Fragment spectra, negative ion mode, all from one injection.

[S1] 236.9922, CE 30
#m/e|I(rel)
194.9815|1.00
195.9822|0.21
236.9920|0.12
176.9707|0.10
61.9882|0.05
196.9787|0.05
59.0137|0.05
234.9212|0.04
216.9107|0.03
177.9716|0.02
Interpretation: Reads as inorganic or metal-containing ion. Confidence 0.80. Elutes at 10.6 min.

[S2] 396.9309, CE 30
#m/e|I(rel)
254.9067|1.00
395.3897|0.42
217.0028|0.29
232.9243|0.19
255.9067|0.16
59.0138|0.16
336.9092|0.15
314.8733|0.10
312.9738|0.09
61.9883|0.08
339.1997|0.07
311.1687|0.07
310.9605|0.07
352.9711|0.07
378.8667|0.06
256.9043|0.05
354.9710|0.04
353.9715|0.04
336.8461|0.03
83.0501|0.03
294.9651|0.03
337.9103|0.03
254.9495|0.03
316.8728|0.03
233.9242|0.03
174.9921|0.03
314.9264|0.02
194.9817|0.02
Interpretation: Reads as inorganic or metal-containing ion. Confidence 0.80. Elutes at 10.8 min.

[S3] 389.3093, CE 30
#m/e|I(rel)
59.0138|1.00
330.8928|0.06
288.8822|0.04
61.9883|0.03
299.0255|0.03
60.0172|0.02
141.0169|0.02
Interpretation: Fragments with one fitting formula: 59.0138 C2H3O2-. Formula candidates: C22H45O3S- (42% of fragment height). The first would be C22H46O3S as [M-H]-. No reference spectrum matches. Elutes at 10.8 min.

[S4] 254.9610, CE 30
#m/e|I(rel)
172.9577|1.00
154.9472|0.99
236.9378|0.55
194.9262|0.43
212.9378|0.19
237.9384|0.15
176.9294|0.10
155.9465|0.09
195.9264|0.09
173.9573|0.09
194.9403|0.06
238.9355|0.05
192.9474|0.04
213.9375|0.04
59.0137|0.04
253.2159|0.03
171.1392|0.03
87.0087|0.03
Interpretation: Reads as inorganic or metal-containing ion. Confidence 0.80. The spectrum may be mixed. Elutes at 10.6 min.

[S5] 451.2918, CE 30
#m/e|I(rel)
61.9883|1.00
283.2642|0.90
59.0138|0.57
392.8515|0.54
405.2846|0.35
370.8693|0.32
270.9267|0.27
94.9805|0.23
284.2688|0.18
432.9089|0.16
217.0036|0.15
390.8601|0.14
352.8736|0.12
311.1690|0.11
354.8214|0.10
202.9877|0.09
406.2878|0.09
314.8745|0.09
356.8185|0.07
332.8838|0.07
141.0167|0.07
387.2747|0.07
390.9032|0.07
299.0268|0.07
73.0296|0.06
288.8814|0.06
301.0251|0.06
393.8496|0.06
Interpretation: Fragments with one fitting formula: 73.0296 C3H5O2-, 59.0138 C2H3O2-. Formula candidates: C23H39N4O5- (28% of fragment height). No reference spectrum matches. Elutes at 10.7 min.

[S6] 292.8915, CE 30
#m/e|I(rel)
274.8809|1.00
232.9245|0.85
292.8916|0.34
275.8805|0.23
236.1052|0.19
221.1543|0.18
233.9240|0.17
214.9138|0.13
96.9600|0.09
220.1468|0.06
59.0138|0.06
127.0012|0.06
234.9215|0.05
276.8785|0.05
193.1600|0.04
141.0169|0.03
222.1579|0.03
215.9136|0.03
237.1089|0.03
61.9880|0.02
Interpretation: Reads as inorganic or metal-containing ion. Confidence 0.80. Elutes at 10.6 min.

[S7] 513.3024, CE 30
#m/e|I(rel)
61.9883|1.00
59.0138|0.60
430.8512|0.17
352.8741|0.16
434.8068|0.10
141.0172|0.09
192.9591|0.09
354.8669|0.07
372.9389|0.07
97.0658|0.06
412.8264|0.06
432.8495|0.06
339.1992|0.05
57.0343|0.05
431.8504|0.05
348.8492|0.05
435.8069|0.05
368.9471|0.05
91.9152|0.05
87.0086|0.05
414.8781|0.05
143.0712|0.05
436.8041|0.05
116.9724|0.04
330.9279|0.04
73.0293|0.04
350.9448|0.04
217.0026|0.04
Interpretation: Fragments with one fitting formula: 97.0658 C6H9O-, 59.0138 C2H3O2-, 57.0343 C3H5O-. Formula candidates: C22H45N2O11- (38% of fragment height). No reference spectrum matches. Elutes at 10.7 min.

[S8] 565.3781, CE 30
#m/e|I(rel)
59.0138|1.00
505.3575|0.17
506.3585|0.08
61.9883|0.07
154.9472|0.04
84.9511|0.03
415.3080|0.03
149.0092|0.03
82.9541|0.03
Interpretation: Losses from the precursor: C2H4O2 to 505.3575. Fragments with one fitting formula: 59.0138 C2H3O2-. Formula: undetermined. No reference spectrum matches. Elutes at 10.7 min.

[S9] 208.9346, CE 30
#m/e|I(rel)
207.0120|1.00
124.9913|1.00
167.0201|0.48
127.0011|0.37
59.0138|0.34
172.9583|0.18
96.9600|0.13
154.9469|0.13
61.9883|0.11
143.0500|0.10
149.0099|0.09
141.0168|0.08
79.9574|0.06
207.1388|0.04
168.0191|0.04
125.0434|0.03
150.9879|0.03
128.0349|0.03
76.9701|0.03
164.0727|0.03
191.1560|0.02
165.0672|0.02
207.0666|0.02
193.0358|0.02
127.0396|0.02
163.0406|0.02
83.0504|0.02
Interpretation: Losses from the precursor: HCl to 172.9583. Formula: undetermined. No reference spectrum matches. Elutes at 10.7 min.

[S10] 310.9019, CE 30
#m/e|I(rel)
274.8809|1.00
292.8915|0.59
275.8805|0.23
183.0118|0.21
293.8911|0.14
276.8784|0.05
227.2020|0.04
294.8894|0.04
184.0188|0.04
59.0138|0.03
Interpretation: Reads as inorganic or metal-containing ion. Confidence 0.80. The spectrum may be mixed. Elutes at 10.7 min.

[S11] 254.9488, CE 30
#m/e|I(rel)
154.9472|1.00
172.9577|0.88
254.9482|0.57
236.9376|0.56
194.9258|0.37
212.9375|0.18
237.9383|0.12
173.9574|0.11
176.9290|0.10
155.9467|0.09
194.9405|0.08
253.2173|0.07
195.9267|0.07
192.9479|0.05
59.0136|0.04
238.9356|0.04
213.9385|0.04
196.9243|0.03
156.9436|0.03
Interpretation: Reads as inorganic or metal-containing ion. Confidence 0.80. The spectrum may be mixed. Elutes at 10.7 min.

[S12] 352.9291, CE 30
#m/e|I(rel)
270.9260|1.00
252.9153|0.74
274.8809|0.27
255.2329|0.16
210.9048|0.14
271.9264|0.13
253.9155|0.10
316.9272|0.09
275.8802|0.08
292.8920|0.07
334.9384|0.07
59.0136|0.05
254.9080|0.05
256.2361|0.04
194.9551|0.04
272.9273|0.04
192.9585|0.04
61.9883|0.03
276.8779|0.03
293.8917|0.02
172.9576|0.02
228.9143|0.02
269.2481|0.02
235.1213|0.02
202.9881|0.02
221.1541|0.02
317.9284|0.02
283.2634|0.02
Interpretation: Reads as inorganic or metal-containing ion. Confidence 0.80. Elutes at 10.6 min.

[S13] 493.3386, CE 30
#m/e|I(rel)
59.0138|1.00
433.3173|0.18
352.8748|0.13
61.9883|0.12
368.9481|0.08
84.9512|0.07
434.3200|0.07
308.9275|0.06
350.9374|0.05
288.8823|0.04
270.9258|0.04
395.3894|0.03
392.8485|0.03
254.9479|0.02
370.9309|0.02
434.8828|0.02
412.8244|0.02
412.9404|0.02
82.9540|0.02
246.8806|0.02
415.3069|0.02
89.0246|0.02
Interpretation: Losses from the precursor: C2H4O2 to 433.3173. Fragments with one fitting formula: 59.0138 C2H3O2-. Formula candidates: C25H49O9- (27% of fragment height). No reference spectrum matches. Elutes at 10.7 min.

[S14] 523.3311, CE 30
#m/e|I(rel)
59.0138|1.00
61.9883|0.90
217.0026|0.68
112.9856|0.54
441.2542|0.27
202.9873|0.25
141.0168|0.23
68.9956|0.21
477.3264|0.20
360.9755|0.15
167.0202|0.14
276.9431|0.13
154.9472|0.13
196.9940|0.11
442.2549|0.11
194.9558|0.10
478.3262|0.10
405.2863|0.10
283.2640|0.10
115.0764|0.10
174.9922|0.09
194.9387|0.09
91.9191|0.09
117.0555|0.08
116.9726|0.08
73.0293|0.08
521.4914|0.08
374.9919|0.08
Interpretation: Losses from the precursor: CH2O2 to 477.3264. Fragments with one fitting formula: 117.0555 C5H9O3-, 115.0764 C6H11O2-, 59.0138 C2H3O2-. Formula: undetermined. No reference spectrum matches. Elutes at 10.7 min.

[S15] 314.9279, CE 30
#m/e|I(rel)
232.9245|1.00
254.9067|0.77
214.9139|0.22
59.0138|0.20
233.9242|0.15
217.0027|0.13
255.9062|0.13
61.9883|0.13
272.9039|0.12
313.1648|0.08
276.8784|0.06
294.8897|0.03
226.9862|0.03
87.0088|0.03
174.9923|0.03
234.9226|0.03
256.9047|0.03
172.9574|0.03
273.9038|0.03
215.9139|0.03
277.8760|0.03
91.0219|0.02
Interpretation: Reads as inorganic or metal-containing ion. Confidence 0.80. Elutes at 10.6 min.

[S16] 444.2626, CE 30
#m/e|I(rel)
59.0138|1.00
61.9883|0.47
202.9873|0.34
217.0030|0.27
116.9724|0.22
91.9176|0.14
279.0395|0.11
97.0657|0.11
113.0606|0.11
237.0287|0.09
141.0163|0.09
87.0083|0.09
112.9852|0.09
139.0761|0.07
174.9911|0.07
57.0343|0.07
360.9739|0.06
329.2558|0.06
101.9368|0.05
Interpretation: Fragments with one fitting formula: 113.0606 C6H9O2-, 97.0657 C6H9O-, 59.0138 C2H3O2-. Formula: undetermined. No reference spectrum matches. Elutes at 10.6 min.

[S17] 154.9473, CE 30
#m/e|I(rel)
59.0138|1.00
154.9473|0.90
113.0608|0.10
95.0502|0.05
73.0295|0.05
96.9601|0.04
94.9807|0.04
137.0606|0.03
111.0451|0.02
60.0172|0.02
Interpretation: Formula: undetermined. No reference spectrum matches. The spectrum may be mixed. Elutes at 10.6 min.

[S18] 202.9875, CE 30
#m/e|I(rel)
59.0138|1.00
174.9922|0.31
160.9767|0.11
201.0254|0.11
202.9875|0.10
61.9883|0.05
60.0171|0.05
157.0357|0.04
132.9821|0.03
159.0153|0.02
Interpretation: Losses from the precursor: CO to 174.9922, C2H2O to 160.9767. Fragments with one fitting formula: 59.0138 C2H3O2-. Formula: undetermined. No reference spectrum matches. Elutes at 10.6 min.

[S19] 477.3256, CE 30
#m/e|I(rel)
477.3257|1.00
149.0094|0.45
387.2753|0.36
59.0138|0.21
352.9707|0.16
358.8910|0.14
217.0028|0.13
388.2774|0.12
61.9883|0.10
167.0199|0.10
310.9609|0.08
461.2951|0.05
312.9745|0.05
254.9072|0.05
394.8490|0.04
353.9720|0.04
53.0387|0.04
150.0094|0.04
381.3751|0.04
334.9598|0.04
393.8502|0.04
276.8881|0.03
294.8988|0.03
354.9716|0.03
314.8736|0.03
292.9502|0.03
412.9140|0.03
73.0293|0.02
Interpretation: Fragments with one fitting formula: 73.0293 C3H5O2-, 59.0138 C2H3O2-. Formula: undetermined. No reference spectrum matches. Elutes at 10.6 min.

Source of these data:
Species: Homo sapiens
Mass spectrometer: Thermo Q Exactive Orbitrap
Sample metadata: clinical group: treatment-resistant depression; material: blood serum; sample source: Blood serum; chromatography: Reversed phase; ACQUITY UPLC BEH C18 (50 x 2.1 mm, 1.7 µm); treatment: D
Study: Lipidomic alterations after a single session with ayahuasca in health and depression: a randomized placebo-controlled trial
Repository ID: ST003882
